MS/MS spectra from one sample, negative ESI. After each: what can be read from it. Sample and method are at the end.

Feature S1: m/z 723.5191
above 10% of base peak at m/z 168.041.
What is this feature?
Ranked ion formulas (unconfirmed): C38H77ClN2O6P- 0.10. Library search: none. tR 643 s. CE 55.

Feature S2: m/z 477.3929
above 10% of base peak at m/z 224.069 241.008 255.232 [C16H31O2-] 256.235 279.267 [C19H35O-] 296.990 333.280 415.390 [C29H51O- (loss of CH2O3)] 416.393 417.412 418.413 433.403 [C29H53O2- (loss of CO2)] 434.410 459.381 [C30H51O3- (loss of H2O)] 460.382 461.396 462.393 463.404 477.395 [precursor].
below 10% at m/z 121.931 127.114 240.994 272.996 304.977 320.995 327.078 337.265 434.385.
Which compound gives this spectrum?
Tentative composition C30H53O4-. tR 625 s. CE 36.
Chance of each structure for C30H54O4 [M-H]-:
  2-decyl-3-[(7Z,10Z)-hexadeca-7,10-dienyl]butanedioic acid, CCCCCC=CCC=CCCCCCCC(C(=O)O)C(CCCCCCCCCC)C(=O)O, p=13%
  not listed, p=87%

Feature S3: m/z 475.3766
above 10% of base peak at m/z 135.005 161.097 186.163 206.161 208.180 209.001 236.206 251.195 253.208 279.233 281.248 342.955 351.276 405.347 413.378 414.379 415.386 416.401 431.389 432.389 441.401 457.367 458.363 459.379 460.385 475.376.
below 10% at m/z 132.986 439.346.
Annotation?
Tentative composition C30H51O4-. A better scan would help confirm this. Much of the strong signal is not assigned to this ion. tR 610 s. CE 36.

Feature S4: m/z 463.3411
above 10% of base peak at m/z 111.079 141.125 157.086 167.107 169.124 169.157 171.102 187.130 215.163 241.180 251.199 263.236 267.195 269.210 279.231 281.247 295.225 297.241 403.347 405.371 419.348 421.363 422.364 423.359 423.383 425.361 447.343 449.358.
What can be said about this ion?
Fragments with one fitting formula: 171.102 C9H15O3-. Formula: undetermined. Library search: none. tR 599 s. CE 34.6.

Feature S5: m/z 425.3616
above 10% of base peak at m/z 363.359 [C25H47O- (loss of CH2O3)] 364.366 407.349 [C26H47O3- (loss of H2O)] 408.354 425.358 [precursor].
below 10% at m/z 127.103 184.988 223.895 304.971 365.361 381.373 407.276.
Which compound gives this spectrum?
Likely formula C26H50O4 ([M-H]-, ion C26H49O4-). A better scan would help confirm this. tR 598 s. CE 32.
Chance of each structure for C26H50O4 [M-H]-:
  Hexacosanedioate, O=C(O)CCCCCCCCCCCCCCCCCCCCCCCCC(=O)O, p=10%
  not listed, p=90%

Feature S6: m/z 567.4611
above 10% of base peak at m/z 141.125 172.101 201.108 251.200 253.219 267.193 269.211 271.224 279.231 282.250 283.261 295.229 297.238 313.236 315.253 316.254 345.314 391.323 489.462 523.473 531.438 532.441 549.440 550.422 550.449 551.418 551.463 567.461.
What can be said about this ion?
Neutral losses: 2 H2O to 531.438, CO2 to 523.473. Formula: undetermined. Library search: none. tR 610 s. CE 43.

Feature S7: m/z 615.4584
above 10% of base peak at m/z 111.080 [C7H11O-] 125.097 [C8H13O-] 139.111 [C9H15O-] 141.123 155.108 155.143 [C10H19O-] 163.070 165.086 171.101 [C9H15O3-] 177.084 193.084 [C9H14NaO3-] 222.086 254.984 279.230 [C18H31O2-] 281.247 [C18H33O2-] 282.248 297.239 [C16H34NaO3-] 299.197 [C18H28NaO2-] 301.213 [C18H30NaO2-] 305.205 306.214 307.227 [C19H31O3-] 313.233 [C16H34NaO4-] 314.237 317.208 319.219 335.219 615.457 [precursor].
Best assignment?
Likely formula C36H66O6 ([M+Na-2H]-, ion C36H64NaO6-). This ion alone may not settle the call. tR 625 s. CE 47.

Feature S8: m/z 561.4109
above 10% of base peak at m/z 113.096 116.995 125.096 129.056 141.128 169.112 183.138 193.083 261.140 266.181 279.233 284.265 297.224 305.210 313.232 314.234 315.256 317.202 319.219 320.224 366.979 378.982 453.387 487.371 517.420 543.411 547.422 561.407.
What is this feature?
The ion is C32H58NaO6-. This ion alone may not settle the call. tR 611 s. CE 42.

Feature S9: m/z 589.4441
above 10% of base peak at m/z 125.094 139.112 [C9H15O-] 141.127 [C9H17O-] 149.058 171.100 [C9H15O3-] 201.112 [C10H17O4-] 202.116 251.235 [C17H31O-] 277.215 [C18H29O2-] 279.230 [C18H31O2-] 293.207 295.225 [C18H31O3-] 297.241 [C18H33O3-] 311.220 [C18H31O4-] 313.235 [C18H33O4-] 315.251 [C18H35O4-] 371.325 389.340 [C26H45O2-] 415.316 [C27H43O3-] 421.363 [C27H49O3-] 513.465 529.458 555.439 556.446 557.457 573.448 574.454 575.466.
Identity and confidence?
Tentative composition C36H61O6-. A better scan would help confirm this. tR 618 s. CE 45.

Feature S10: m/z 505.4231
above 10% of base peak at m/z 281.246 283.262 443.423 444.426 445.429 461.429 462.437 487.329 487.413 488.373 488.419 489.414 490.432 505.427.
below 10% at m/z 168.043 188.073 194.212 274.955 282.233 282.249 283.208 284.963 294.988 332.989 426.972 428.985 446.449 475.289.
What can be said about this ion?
Neutral losses: H2O to 487.413. Ranked ion formulas (unconfirmed): C32H57O4- 0.92. If right, neutral C32H58O4, [M-H]-. Under C32H57O4-: fragments: 487.413 C32H55O3-, 443.423 C31H55O-, 283.262 C18H35O2-, 281.246 C18H33O2-. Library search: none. tR 630 s. CE 38.

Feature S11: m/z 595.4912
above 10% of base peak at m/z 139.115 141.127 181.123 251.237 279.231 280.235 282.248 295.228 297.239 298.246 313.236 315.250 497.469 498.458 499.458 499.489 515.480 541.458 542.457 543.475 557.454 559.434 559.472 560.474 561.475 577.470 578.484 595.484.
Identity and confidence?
Tentative composition C36H67O6-. tR 646 s. CE 45.

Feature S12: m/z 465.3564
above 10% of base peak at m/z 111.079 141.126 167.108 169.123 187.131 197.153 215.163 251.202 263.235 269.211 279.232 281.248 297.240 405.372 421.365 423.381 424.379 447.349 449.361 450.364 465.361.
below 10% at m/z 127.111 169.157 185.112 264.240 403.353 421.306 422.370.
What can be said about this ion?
Neutral losses: CO2 to 421.365. Fragments with one fitting formula: 169.123 C10H17O2-. Formula: undetermined. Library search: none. tR 596 s. CE 35.

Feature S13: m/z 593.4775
above 10% of base peak at m/z 171.100 [C9H15O3-] 201.111 [C10H17O4-] 251.234 279.231 [C18H31O2-] 280.231 281.245 [C18H33O2-] 295.225 [C18H31O3-] 297.242 [C18H33O3-] 298.246 313.235 [C18H33O4-] 315.251 [C18H35O4-] 316.257 559.471 560.475 575.466 [C36H63O5- (loss of H2O)] 577.482 578.486.
below 10% at m/z 125.095 [C8H13O-] 127.110 141.127 [C9H17O-] 155.106 [C9H15O2-] 171.130 277.216 [C18H29O2-] 296.227 515.470 557.456 [C36H61O4- (loss of 2 H2O)] 558.452 593.477 [precursor].
What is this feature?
Tentative composition C36H65O6-. This ion alone may not settle the call. tR 632 s. CE 45.

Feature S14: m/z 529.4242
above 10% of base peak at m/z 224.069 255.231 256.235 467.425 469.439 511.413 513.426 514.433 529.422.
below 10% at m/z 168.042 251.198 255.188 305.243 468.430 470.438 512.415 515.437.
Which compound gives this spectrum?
Neutral losses: H2O to 511.413. Ranked ion formulas (unconfirmed): C34H57O4- 0.86. If right, neutral C34H58O4, [M-H]-. Under C34H57O4-: peaks explained: 511.413 C34H55O3-, 255.231 C16H31O2-, 251.198 C16H27O2-. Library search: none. tR 629 s. CE 40.

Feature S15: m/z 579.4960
above 10% of base peak at m/z 113.096 [C7H13O-] 171.102 [C9H15O3-] 241.129 281.234 285.120 298.241 302.223 [C20H30O2-•] 352.978 407.383 490.430 499.486 [C35H63O- (loss of CH4O4)] 500.460 500.492 [C35H64O-•] 501.501 [C35H65O- (loss of CH2O4)] 515.480 [C35H63O2- (loss of CH2O2 + H2O)] 517.444 517.489 518.495 536.513 543.474 [C36H63O3- (loss of 2 H2O)] 544.483 [C36H64O3-•] 545.417 545.490 546.421 561.481 [C36H65O4- (loss of H2O)] 562.491 [C36H66O4-•] 563.501 579.497 [precursor].
What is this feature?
Tentative composition C36H67O5-. tR 628 s. CE 43.9.

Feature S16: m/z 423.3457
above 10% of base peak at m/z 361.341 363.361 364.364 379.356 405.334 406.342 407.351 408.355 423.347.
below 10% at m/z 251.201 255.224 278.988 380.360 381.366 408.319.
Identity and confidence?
Tentative composition C26H47O4-. tR 600 s. CE 31.4.

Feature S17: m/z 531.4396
above 10% of base peak at m/z 181.120 255.230 [C16H31O2-] 256.232 257.232 366.980 469.436 [C33H57O- (loss of CH2O3)] 470.439 471.453 472.462 513.430 [C34H57O3- (loss of H2O)] 514.433 515.444 516.448 531.440 [precursor].
below 10% at m/z 152.993 168.039 194.049 223.162 279.232 [C18H31O2-] 325.061 328.995 340.977 364.961 409.304 428.970 471.412 477.393 [C30H53O4- (loss of C4H6)] 489.466.
Identity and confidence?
Tentative composition C34H59O4-. tR 636 s. CE 40.

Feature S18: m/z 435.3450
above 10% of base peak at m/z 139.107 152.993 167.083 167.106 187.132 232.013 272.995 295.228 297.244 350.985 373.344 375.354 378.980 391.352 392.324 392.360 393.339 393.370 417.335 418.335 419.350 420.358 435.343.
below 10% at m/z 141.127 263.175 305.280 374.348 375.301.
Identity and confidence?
The ion is C27H47O4-. tR 600 s. CE 32.

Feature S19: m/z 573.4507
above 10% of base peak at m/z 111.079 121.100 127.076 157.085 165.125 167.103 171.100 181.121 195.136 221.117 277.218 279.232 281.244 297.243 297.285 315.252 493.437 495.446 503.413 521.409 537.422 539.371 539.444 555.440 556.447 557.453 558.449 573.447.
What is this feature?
Neutral losses: H2O to 555.440. Fragments with one fitting formula: 127.076 C7H11O2-. Formula: undetermined. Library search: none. tR 611 s. CE 43.

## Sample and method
Organism: Homo sapiens
Instrument: Agilent 6550 QTOF
Preparation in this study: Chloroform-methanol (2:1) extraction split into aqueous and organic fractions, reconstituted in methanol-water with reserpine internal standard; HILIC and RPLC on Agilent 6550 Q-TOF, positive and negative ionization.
Material: follicular fluid
Method: RPLC negative mode
Sample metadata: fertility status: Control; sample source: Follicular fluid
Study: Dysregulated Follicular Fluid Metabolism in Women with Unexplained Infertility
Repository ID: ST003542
